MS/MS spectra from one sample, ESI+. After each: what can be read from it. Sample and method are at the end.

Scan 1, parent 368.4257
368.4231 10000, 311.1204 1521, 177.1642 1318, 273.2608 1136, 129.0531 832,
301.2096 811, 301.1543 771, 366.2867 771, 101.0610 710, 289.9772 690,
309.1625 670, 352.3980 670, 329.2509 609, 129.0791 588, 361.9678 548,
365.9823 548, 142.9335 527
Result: Best ion formula, uncertain: C25H54N+. This scan alone may not settle the call. Retention time: 497 s.

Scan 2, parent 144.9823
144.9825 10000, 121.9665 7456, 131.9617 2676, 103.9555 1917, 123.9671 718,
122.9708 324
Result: Likely inorganic or metal-containing ion. Confidence 0.80. Retention time: 507 s.

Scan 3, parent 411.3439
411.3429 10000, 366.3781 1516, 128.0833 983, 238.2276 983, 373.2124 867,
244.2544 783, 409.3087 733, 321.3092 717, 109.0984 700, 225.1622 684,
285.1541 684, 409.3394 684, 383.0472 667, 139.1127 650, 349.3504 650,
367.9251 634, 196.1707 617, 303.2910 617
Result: Fragments with one fitting formula: 139.1127 C9H15O+. Retention time: 509 s.

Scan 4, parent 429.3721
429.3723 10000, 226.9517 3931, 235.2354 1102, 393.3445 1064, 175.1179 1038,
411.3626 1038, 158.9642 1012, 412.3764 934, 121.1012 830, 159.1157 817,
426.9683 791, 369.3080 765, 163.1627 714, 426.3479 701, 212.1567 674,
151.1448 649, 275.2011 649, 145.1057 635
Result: Fragments with one fitting formula: 121.1012 C9H13+. Retention time: 526 s.

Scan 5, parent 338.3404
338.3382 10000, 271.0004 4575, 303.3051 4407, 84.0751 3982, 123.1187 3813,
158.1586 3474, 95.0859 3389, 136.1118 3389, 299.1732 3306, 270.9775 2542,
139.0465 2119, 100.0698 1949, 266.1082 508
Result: Fragments with one fitting formula: 136.1118 C9H14N+, 95.0859 C7H11+. Retention time: 574 s.

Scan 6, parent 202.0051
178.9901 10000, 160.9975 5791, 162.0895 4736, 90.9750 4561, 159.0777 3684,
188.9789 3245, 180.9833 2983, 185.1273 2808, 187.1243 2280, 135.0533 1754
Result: Likely inorganic or metal-containing ion. This scan alone may not settle the call. Confidence 0.74. Retention time: 589 s.

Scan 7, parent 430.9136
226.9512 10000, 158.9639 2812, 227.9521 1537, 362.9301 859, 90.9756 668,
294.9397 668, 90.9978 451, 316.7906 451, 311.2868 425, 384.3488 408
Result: Likely inorganic or metal-containing ion. Confidence 0.80. Retention time: 590 s.

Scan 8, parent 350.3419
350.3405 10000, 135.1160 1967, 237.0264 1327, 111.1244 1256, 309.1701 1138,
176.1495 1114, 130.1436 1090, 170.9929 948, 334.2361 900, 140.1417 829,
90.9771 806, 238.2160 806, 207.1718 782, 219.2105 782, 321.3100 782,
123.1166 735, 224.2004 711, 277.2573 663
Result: Best ion formula, uncertain: C23H44NO+. This scan alone may not settle the call. Retention time: 597 s.

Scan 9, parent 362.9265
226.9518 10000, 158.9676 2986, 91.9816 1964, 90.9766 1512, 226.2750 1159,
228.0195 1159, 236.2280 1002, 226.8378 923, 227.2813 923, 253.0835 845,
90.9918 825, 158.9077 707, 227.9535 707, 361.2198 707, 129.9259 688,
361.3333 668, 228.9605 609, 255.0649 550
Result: Likely inorganic or metal-containing ion. This scan alone may not settle the call. Confidence 0.61. Retention time: 598 s.

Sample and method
Organism or sample type: Homo sapiens
MS platform: maXis
Extract: ethanol-water (1:1)
Material: hand skin swab
Clinical group: healthy
Method: C18 reverse phase, ESI positive, maXis
Title: Trace detection of skin molecules on objects Volunteers 1-11 MS/MS Data
MassIVE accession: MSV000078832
